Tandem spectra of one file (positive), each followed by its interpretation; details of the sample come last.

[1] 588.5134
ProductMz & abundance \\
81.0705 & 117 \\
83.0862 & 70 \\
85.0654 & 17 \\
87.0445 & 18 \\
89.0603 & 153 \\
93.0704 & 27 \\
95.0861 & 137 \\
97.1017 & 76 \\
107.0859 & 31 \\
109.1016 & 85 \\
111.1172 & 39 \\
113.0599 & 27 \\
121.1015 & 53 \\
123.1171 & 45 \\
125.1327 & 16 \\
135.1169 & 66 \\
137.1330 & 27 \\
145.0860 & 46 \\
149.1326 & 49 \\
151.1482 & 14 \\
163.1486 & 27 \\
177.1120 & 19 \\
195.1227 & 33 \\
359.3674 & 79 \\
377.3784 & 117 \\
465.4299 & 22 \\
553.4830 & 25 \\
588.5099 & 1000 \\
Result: Low-mass fragments fit 163.1486 C12H19+, 151.1482 C11H19+, 149.1326 C11H17+, 145.0860 C7H13O3+, 137.1330 C10H17+, 125.1327 C9H17+, 113.0599 C6H9O2+, 111.1172 C8H15+, 109.1016 C8H13+, 107.0859 C8H11+, 97.1017 C7H13+, 95.0861 C7H11+, 93.0704 C7H9+, 89.0603 C4H9O2+, 87.0445 C4H7O2+, 85.0654 C5H9O+, 83.0862 C6H11+, 81.0705 C6H9+. No confident formula. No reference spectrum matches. RT 6.2 min.

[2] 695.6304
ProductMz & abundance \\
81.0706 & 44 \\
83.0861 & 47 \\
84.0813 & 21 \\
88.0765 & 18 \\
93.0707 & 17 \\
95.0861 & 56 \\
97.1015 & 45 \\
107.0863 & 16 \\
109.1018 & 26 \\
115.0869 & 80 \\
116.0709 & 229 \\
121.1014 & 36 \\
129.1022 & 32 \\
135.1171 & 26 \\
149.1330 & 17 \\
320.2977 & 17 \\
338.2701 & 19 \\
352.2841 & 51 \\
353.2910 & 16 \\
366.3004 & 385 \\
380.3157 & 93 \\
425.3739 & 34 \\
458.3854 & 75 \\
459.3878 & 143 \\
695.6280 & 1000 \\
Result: Low-mass fragments fit 129.1022 C6H13N2O+, 116.0709 C5H10NO2+, 115.0869 C5H11N2O+, 109.1018 C8H13+, 97.1015 C7H13+, 95.0861 C7H11+, 84.0813 C5H10N+, 83.0861 C6H11+, 81.0706 C6H9+. No confident formula. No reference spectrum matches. RT 6.3 min.

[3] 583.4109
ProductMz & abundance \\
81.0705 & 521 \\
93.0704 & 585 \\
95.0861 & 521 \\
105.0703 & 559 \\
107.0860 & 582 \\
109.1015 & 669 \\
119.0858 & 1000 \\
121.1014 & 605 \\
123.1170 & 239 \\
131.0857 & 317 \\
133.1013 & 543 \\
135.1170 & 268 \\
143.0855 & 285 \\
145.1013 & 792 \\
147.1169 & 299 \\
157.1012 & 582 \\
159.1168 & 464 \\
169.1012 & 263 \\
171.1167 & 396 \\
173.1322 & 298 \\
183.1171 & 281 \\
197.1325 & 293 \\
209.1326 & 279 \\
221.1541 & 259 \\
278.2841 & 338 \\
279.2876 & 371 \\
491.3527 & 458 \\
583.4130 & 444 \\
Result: Low-mass fragments fit 173.1322 C13H17+, 171.1167 C13H15+, 169.1012 C13H13+, 159.1168 C12H15+, 157.1012 C12H13+, 147.1169 C11H15+, 145.1013 C11H13+, 143.0855 C11H11+, 133.1013 C10H13+, 131.0857 C10H11+, 119.0858 C9H11+, 109.1015 C8H13+, 107.0860 C8H11+, 105.0703 C8H9+, 95.0861 C7H11+, 93.0704 C7H9+, 81.0705 C6H9+. Formula candidates: C35H55N2O5+ (96% of fragment height). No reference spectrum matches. RT 6.3 min.

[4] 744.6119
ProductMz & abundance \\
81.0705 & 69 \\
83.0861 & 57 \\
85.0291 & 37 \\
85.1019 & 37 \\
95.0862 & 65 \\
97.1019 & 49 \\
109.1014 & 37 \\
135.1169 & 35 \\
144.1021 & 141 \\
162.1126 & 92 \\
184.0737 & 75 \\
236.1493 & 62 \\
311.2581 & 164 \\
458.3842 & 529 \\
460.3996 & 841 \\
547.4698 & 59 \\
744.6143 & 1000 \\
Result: Formula candidates: C46H82NO6+ (93% of fragment height). Under C46H82NO6+: assigned ions: 460.3996 C26H54NO5+, 458.3842 C26H52NO5+, 311.2581 C19H35O3+, 236.1493 C10H22NO5+, 162.1126 C7H16NO3+, 109.1014 C8H13+, 97.1019 C7H13+, 95.0862 C7H11+, 85.1019 C6H13+, 85.0291 C4H5O2+, 83.0861 C6H11+, 81.0705 C6H9+. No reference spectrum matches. RT 6.3 min.

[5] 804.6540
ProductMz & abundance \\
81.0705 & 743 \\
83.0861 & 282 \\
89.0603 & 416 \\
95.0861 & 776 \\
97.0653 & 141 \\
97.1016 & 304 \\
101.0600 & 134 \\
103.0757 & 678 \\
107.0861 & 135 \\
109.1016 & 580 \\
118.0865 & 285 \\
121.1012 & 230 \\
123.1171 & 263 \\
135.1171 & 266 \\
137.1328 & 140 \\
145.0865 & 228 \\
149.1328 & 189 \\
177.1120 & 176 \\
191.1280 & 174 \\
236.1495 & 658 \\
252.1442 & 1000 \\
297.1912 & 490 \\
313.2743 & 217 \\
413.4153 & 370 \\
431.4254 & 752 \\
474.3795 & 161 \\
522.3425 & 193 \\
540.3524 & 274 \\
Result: Low-mass fragments fit 149.1328 C11H17+, 145.0865 C7H13O3+, 137.1328 C10H17+, 118.0865 C5H12NO2+, 109.1016 C8H13+, 107.0861 C8H11+, 103.0757 C5H11O2+, 101.0600 C5H9O2+, 97.1016 C7H13+, 97.0653 C6H9O+, 95.0861 C7H11+, 89.0603 C4H9O2+, 83.0861 C6H11+, 81.0705 C6H9+. No confident formula. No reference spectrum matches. RT 6.3 min.

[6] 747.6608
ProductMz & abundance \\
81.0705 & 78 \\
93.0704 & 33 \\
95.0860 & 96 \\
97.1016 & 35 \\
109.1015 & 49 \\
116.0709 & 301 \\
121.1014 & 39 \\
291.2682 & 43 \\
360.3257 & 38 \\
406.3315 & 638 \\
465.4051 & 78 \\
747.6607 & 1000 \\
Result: Formula candidates: C46H87N2O5+ (97% of fragment height). Under C46H87N2O5+: fragment formulas: 465.4051 C28H53N2O3+, 406.3315 C25H44NO3+, 360.3257 C24H42NO+, 291.2682 C20H35O+, 116.0709 C5H10NO2+, 109.1015 C8H13+, 97.1016 C7H13+, 95.0860 C7H11+, 93.0704 C7H9+, 81.0705 C6H9+. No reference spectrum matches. RT 6.4 min.

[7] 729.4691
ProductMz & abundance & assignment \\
75.0448 & 1000 & C3H7O2+ \\
81.0706 & 142 & C6H9+ \\
85.0290 & 312 & C4H5O2+ \\
93.0704 & 164 & C7H9+ \\
95.0497 & 106 & C6H7O+ \\
95.0860 & 126 & C7H11+ \\
105.0702 & 197 & C8H9+ \\
107.0858 & 191 & C8H11+ \\
109.1016 & 112 & C8H13+ \\
119.0858 & 356 & C9H11+ \\
121.1014 & 156 &  \\
129.0548 & 109 & C6H9O3+ \\
131.0856 & 121 & C10H11+ \\
133.1013 & 258 & C10H13+ \\
135.1169 & 214 &  \\
143.0855 & 111 & C11H11+ \\
145.1012 & 411 & C11H13+ \\
147.1167 & 102 & C11H15+ \\
157.1013 & 207 & C12H13+ \\
159.1169 & 195 & C12H15+ \\
169.1010 & 114 & C13H13+ \\
171.1171 & 115 & C13H15+ \\
173.1324 & 108 & C13H17+ \\
175.1481 & 110 & C13H19+ \\
183.1167 & 103 & C14H15+ \\
187.1479 & 129 & C14H19+ \\
197.1328 & 114 & C15H17+ \\
209.1328 & 126 & C16H17+ \\
Result: Ion formula probably C46H65O7+. Estimated probability 0.81. RT 6.4 min.

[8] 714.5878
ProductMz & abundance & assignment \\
79.0548 & 53 & C6H7+ \\
81.0705 & 776 & C6H9+ \\
83.0861 & 490 & C6H11+ \\
85.1018 & 80 & C6H13+ \\
93.0704 & 54 & C7H9+ \\
95.0861 & 1000 & C7H11+ \\
97.1017 & 659 & C7H13+ \\
107.0859 & 49 & C8H11+ \\
109.1016 & 519 & C8H13+ \\
111.1172 & 352 & C8H15+ \\
121.1015 & 102 &  \\
123.1171 & 344 &  \\
125.1327 & 122 & C9H17+ \\
135.1169 & 90 &  \\
137.1327 & 183 & C10H17+ \\
149.1326 & 75 & C11H17+ \\
151.1481 & 66 & C11H19+ \\
163.1483 & 43 & C12H19+ \\
165.1638 & 40 & C12H21+ \\
219.2107 & 107 & C16H27+ \\
237.2213 & 118 & C16H29O+ \\
245.2269 & 45 & C18H29+ \\
263.2384 & 48 & C18H31O+ \\
263.2733 & 80 & C19H35+ \\
281.2838 & 122 & C19H37O+ \\
Result: Tentatively 2,3-diacetyloxypropyl 12-hexadecanoyloxyoctadecanoate, CCCCCCCCCCCCCCCC(=O)OC(CCCCCC)CCCCCCCCCCC(=O)OCC(COC(C)=O)OC(C)=O or a related isomer (C41H76O8, [M+NH4]+). Estimated probability 0.51. RT 6.5 min.

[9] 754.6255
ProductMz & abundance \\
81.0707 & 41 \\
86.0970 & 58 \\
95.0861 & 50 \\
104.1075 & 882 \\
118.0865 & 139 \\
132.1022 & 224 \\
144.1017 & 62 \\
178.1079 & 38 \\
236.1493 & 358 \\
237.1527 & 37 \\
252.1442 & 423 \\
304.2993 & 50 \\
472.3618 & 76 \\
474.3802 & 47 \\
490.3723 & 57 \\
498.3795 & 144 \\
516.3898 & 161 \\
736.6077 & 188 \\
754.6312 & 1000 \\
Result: Low-mass fragments fit 144.1017 C7H14NO2+, 132.1022 C6H14NO2+, 118.0865 C5H12NO2+, 104.1075 C5H14NO+, 95.0861 C7H11+, 86.0970 C5H12N+. No confident formula. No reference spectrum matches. RT 6.5 min.

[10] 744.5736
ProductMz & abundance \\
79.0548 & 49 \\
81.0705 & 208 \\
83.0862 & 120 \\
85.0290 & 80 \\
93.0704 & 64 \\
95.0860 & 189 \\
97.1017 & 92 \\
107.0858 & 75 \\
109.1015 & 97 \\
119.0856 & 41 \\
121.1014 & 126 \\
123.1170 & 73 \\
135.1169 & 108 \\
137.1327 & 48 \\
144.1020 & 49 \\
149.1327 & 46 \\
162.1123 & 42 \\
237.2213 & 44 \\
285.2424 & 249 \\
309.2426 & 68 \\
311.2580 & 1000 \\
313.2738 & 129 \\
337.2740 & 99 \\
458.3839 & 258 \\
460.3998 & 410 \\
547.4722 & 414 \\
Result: Low-mass fragments fit 109.1015 C8H13+, 107.0858 C8H11+, 97.1017 C7H13+, 95.0860 C7H11+, 93.0704 C7H9+, 85.0290 C4H5O2+, 83.0862 C6H11+, 81.0705 C6H9+. No confident formula. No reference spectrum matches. RT 6.5 min.

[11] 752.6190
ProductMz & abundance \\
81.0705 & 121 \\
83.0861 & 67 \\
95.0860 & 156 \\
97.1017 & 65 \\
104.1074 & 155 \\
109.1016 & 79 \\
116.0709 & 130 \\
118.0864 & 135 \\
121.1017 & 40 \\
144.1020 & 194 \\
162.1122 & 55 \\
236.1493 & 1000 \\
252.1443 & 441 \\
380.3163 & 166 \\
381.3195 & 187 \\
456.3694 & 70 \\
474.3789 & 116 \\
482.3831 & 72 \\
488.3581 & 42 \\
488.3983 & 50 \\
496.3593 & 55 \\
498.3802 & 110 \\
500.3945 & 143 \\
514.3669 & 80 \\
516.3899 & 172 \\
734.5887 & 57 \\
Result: Low-mass fragments fit 144.1020 C7H14NO2+, 118.0864 C5H12NO2+, 116.0709 C5H10NO2+, 109.1016 C8H13+, 104.1074 C5H14NO+, 97.1017 C7H13+, 95.0860 C7H11+, 83.0861 C6H11+, 81.0705 C6H9+. No confident formula. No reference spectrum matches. RT 6.6 min.

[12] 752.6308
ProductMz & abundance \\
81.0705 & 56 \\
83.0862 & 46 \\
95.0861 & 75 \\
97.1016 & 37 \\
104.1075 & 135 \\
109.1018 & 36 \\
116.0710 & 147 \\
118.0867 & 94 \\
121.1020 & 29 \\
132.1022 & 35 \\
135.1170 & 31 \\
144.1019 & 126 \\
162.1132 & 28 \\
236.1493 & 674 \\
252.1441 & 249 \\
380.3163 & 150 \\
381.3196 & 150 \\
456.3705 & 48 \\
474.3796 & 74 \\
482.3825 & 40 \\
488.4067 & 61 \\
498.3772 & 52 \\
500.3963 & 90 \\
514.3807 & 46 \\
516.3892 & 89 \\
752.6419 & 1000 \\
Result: Low-mass fragments fit 144.1019 C7H14NO2+, 132.1022 C6H14NO2+, 118.0867 C5H12NO2+, 116.0710 C5H10NO2+, 109.1018 C8H13+, 104.1075 C5H14NO+, 97.1016 C7H13+, 95.0861 C7H11+, 83.0862 C6H11+, 81.0705 C6H9+. No confident formula. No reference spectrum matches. RT 6.7 min.

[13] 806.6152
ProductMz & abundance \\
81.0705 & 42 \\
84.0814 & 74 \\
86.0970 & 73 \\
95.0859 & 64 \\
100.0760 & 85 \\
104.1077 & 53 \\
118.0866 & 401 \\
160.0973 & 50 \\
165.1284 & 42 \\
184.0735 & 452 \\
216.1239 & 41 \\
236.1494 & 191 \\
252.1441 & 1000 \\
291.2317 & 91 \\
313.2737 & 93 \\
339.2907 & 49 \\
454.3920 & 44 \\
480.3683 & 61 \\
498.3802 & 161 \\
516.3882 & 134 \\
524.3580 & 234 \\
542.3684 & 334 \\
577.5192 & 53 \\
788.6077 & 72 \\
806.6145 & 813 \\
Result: Low-mass fragments fit 118.0866 C5H12NO2+, 104.1077 C5H14NO+, 100.0760 C5H10NO+, 95.0859 C7H11+, 86.0970 C5H12N+, 84.0814 C5H10N+. No confident formula. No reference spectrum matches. RT 6.7 min.

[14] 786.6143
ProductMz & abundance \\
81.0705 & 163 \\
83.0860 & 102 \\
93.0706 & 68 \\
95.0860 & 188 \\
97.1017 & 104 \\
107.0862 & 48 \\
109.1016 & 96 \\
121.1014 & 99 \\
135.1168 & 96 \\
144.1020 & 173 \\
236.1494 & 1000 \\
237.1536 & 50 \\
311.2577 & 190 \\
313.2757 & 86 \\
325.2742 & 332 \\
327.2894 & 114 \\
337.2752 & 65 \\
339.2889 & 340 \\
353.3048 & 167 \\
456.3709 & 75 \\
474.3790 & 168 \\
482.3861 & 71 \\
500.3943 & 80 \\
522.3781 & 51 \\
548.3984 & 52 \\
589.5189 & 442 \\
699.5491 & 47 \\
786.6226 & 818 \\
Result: Low-mass fragments fit 144.1020 C7H14NO2+, 109.1016 C8H13+, 97.1017 C7H13+, 95.0860 C7H11+, 93.0706 C7H9+, 83.0860 C6H11+, 81.0705 C6H9+. No confident formula. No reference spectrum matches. RT 6.8 min.

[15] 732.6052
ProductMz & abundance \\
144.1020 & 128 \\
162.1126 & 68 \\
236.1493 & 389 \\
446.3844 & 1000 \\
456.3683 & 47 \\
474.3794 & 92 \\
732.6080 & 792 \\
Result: Low-mass fragments fit 162.1126 C7H16NO3+, 144.1020 C7H14NO2+. No confident formula. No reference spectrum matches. RT 6.8 min.

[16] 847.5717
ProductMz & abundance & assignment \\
423.2205 & 50 &  \\
449.1953 & 191 & C25H27N3O5+• \\
463.2125 & 342 & C29H27N4O2+ \\
464.2184 & 73 &  \\
465.2296 & 69 & C29H29N4O2+ \\
475.2129 & 195 & C30H27N4O2+ \\
482.2338 & 42 & C31H32NO4+ \\
493.2615 & 63 & C31H33N4O2+ \\
517.2234 & 128 &  \\
519.2402 & 104 & C32H31N4O3+ \\
535.2331 & 376 & C32H31N4O4+ \\
536.2410 & 154 & C32H32N4O4+• \\
538.2567 & 83 &  \\
551.2645 & 145 & C33H35N4O4+ \\
553.2450 & 67 & C32H33N4O5+ \\
554.2544 & 66 &  \\
568.2689 & 341 & C33H36N4O5+• \\
569.2759 & 1000 & C33H37N4O5+ \\
847.5737 & 706 & precursor \\
Result: Tentatively COC(=O)C1C(=O)c2c3[nH]c(c2C)C=c2[nH]c(c(C)c2C)=Cc2[nH]c(c(C)c2C)C=C2NC(=C31)C(CCC(=O)OCC=C(C)CCCC(C)CCCC(C)CCCC(C)C)C2C or a related isomer (C53H74N4O5, [M+H]+). Class: Tetrapyrroles and derivatives. Estimated probability 0.51. RT 6.8 min.

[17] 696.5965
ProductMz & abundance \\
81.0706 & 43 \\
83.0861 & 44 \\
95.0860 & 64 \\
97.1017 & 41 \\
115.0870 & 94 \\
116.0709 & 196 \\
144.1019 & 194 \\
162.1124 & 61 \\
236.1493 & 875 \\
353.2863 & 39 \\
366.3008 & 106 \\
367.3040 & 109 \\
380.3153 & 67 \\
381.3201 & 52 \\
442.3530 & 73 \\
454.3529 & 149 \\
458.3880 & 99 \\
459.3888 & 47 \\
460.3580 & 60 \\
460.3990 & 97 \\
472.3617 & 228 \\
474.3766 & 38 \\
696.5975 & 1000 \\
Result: Low-mass fragments fit 162.1124 C7H16NO3+, 144.1019 C7H14NO2+, 116.0709 C5H10NO2+, 115.0870 C5H11N2O+, 95.0860 C7H11+. No confident formula. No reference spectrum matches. RT 6.9 min.

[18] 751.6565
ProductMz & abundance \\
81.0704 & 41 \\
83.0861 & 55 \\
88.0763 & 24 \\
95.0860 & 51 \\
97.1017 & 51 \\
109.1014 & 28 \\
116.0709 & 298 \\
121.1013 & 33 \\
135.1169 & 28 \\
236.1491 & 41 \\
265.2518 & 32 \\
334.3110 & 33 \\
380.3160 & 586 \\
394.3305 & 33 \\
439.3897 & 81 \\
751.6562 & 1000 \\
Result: Low-mass fragments fit 116.0709 C5H10NO2+, 97.1017 C7H13+, 95.0860 C7H11+, 83.0861 C6H11+, 81.0704 C6H9+. No confident formula. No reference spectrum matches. RT 7.0 min.

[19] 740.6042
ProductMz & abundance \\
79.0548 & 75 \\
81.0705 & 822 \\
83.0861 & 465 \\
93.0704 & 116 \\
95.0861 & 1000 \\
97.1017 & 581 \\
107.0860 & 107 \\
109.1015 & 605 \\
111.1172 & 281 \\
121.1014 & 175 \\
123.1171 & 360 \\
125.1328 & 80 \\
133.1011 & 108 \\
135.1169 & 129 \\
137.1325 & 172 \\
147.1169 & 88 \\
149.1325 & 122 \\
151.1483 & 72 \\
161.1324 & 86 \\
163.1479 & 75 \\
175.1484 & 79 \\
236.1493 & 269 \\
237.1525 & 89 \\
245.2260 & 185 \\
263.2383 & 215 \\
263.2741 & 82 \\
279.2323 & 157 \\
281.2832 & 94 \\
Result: Formula candidates: C43H82NO8+ (94% of fragment height). If right, neutral C43H81NO8, [M+H]+. Under C43H82NO8+: assigned ions: 279.2323 C18H31O2+, 263.2741 C19H35+, 263.2383 C18H31O+, 245.2260 C18H29+, 236.1493 C10H22NO5+, 175.1484 C13H19+, 163.1479 C12H19+, 161.1324 C12H17+, 151.1483 C11H19+, 149.1325 C11H17+, 147.1169 C11H15+, 137.1325 C10H17+, 133.1011 C10H13+, 125.1328 C9H17+, 111.1172 C8H15+, 109.1015 C8H13+, 107.0860 C8H11+, 97.1017 C7H13+, 95.0861 C7H11+, 93.0704 C7H9+, 83.0861 C6H11+, 81.0705 C6H9+, 79.0548 C6H7+. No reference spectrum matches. RT 7.0 min.

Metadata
Instrument: Q Exactive
Run type: blank
Study: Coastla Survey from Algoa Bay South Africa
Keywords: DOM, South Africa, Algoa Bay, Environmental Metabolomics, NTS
